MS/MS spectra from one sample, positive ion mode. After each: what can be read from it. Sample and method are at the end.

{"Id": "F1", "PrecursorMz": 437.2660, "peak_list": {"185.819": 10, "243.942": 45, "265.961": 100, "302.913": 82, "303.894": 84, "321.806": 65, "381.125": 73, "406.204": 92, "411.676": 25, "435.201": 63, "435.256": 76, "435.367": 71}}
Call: Best ion formula, uncertain: C26H38NaO4+. This ion alone may not settle the call. It comes off at 9.9 min.

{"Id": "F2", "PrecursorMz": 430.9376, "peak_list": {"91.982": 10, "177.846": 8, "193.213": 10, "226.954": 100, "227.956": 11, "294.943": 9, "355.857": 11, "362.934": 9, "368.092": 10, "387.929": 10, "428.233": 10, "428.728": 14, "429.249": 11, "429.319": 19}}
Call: Likely inorganic or metal-containing ion. Estimated probability 0.65. It comes off at 9.3 min.

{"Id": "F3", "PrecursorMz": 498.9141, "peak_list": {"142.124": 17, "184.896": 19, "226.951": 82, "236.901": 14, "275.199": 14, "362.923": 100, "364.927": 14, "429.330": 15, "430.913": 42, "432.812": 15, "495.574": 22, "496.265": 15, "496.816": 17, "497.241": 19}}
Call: Likely inorganic or metal-containing ion. Estimated probability 0.65. It comes off at 9.4 min.

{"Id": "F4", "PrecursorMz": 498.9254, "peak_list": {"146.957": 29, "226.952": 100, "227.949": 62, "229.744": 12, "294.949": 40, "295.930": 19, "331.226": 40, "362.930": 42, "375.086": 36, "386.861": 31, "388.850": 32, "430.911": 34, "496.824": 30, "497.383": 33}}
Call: Likely inorganic or metal-containing ion. Estimated probability 0.65. It comes off at 10.0 min.

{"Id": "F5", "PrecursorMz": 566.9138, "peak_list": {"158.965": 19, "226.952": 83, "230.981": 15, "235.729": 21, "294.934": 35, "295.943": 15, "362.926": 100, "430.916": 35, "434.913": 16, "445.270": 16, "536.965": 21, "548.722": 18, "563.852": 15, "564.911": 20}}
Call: Likely inorganic or metal-containing ion. Estimated probability 0.65. It comes off at 9.5 min.

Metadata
Organism listed for the study: Homo sapiens
Acquired on: maXis
Dataset: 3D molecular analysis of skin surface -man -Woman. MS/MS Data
